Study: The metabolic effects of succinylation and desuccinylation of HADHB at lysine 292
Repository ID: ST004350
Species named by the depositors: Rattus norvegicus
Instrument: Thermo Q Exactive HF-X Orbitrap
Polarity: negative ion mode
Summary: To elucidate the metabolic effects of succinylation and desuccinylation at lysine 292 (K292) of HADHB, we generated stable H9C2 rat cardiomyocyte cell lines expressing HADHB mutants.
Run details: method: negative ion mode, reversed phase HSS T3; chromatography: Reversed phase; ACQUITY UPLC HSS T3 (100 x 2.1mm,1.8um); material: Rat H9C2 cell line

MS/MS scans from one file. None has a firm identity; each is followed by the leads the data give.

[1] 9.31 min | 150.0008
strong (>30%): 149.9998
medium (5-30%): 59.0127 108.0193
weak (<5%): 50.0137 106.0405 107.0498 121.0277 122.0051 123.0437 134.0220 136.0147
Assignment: No formula scored well. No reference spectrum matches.

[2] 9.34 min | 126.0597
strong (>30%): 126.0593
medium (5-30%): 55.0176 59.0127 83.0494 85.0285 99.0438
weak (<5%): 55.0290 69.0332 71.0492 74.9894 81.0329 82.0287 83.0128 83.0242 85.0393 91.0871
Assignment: No formula scored well. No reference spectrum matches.

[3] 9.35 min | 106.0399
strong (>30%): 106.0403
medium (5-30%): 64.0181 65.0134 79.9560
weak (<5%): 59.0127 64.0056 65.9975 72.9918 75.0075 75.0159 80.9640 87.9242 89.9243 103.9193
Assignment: By mass alone: 64.0181 C4H2N-. No formula scored well. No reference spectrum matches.

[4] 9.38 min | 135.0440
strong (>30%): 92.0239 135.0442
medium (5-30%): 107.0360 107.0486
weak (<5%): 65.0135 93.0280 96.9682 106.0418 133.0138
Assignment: Likely formula C8H8O2 ([M-H]-, ion C8H7O2-).

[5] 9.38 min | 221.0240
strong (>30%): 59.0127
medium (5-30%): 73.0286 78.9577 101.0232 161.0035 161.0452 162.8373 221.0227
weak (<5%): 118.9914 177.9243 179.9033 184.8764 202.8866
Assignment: By mass alone: 101.0232 C4H5O3-, 73.0286 C3H5O2-, 59.0127 C2H3O2-. No formula scored well. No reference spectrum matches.

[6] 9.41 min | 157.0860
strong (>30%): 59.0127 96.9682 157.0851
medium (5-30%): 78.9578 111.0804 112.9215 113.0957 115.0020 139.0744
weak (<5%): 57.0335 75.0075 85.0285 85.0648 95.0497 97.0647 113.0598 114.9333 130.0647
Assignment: Composition C8H13O3-; not identified further.

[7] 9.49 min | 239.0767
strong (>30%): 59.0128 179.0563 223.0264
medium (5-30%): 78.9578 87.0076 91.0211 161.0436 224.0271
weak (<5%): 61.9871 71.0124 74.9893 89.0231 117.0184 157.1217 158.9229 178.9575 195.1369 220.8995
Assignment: Composition C8H15O8-; not identified further.

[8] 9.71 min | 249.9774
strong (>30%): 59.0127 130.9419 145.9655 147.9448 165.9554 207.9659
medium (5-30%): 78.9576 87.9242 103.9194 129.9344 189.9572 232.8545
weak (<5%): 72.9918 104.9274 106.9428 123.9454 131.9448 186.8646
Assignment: Likely inorganic or metal-containing ion.

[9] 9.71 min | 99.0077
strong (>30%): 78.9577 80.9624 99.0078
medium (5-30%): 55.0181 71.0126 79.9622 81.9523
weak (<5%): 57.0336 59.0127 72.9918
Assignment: Likely formula C4H4O3 ([M-H]-, ion C4H3O3-).

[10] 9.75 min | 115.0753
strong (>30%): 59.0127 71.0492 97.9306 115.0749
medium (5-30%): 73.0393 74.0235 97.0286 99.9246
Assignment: Mass differences fit C4H8 to 59.0127. By mass alone: 73.0393 C2H5N2O-, 59.0127 C2H3O2-. No formula scored well. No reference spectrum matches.

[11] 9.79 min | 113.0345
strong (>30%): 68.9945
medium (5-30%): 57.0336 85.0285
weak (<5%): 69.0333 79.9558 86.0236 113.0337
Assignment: By mass alone: 85.0285 C4H5O2-, 57.0336 C3H5O-. No formula scored well. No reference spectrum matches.

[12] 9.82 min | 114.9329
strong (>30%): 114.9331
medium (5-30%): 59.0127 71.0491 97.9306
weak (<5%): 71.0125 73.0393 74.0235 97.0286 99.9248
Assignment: No formula scored well. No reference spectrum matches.

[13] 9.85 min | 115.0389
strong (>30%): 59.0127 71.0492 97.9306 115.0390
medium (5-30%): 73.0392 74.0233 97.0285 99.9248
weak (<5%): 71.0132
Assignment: Likely formula C5H8O3 ([M-H]-, ion C5H7O3-).

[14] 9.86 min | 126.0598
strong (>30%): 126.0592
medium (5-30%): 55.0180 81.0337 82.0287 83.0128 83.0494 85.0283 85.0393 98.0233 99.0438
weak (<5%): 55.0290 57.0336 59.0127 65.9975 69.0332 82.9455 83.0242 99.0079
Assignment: No formula scored well. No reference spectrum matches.

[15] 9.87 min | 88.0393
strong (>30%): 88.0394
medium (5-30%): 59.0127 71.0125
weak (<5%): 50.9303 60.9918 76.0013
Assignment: Likely formula C3H7NO2 ([M-H]-, ion C3H6NO2-). This scan alone may not settle the call.
Peak formulas, by exact mass: 59.0127 = C2H3O2- loss of CH3N; 71.0125 = C3H3O2- loss of NH3; 88.0394 = precursor

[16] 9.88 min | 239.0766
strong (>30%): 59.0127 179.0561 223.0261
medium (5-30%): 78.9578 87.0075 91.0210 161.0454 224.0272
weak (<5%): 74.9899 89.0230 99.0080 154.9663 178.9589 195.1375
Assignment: Composition C8H15O8-; not identified further.

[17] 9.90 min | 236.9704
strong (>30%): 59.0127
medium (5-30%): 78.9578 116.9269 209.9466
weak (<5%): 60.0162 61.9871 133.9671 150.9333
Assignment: By mass alone: 59.0127 C2H3O2-. Tentative formulas, best first: C8H7Cl2O4- (score 0.09, explains 57%). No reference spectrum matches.

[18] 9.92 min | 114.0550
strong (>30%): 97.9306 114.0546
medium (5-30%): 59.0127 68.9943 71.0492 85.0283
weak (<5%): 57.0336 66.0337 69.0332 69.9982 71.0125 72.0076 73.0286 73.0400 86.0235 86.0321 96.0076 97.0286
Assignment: Likely formula C5H9NO2 ([M-H]-, ion C5H8NO2-).
Peak formulas, by exact mass: 57.0336 = C3H5O- loss of C2H3NO; 59.0127 = C2H3O2- loss of C3H5N; 66.0337 = C4H4N- loss of CH4O2; 69.0332 = C4H5O- loss of CH3NO; 71.0125 = C3H3O2- loss of C2H5N; 71.0492 = C4H7O- loss of HNCO; 72.0076 = C2H2NO2- loss of C3H6; 85.0283 = C4H5O2- loss of CH3N; 86.0235 = C3H4NO2- loss of C2H4; 97.0286 = C5H5O2- loss of NH3; 114.0546 = precursor
Possible structures for C5H9NO2 [M-H]- (probability): Proline, O=C(O)C1CCCN1 19%; Allylglycine, C=CCC(N)C(=O)O 5%; something else 76%

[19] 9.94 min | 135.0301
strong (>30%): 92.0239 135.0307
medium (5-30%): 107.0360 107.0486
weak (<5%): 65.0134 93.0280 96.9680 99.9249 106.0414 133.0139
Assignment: Likely formula C5H4N4O ([M-H]-, ion C5H3N4O-). Likely class: Imidazopyrimidines. This scan alone may not settle the call.
Peak formulas, by exact mass: 92.0239 = C4H2N3- loss of HNCO; 107.0360 = C4H3N4- loss of CO; 135.0307 = precursor
Possible structures for C5H4N4O [M-H]- (probability): Hypoxanthine, Oc1ncnc2nc[nH]c12 23%; Allopurinol, Oc1ncnc2n[nH]cc12 14%; 2-Hydroxypurine, O=c1ncc2[nH]cnc2[nH]1 4%; something else 59%

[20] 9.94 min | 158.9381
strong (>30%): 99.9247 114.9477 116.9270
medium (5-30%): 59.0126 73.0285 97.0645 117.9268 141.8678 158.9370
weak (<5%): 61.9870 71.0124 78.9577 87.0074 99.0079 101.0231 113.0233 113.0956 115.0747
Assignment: Probably not a sample metabolite as such: iron adduct ion, FeC3H3O4-.

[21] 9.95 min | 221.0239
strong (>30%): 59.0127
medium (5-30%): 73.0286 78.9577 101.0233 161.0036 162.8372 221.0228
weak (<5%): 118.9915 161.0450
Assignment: By mass alone: 101.0233 C4H5O3-, 73.0286 C3H5O2-, 59.0127 C2H3O2-. No formula scored well. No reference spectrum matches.

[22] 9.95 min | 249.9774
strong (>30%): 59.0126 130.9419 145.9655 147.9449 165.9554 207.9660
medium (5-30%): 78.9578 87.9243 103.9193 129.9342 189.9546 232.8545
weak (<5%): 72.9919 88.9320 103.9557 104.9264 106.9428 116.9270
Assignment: Likely inorganic or metal-containing ion.

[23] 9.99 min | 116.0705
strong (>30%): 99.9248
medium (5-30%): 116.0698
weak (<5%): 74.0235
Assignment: Composition C5H10NO2-; not identified further. Some main peaks are unassigned, so the spectrum may be mixed.

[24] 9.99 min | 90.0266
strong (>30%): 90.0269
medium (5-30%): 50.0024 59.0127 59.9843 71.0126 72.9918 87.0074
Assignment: No formula scored well. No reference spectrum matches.

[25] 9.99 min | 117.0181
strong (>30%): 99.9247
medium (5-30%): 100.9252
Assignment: Composition C4H5O4-; not identified further.

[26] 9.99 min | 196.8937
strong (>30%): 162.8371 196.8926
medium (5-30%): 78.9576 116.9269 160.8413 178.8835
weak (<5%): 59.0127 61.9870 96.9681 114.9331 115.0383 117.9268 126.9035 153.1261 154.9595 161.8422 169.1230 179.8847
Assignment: Likely inorganic or metal-containing ion.
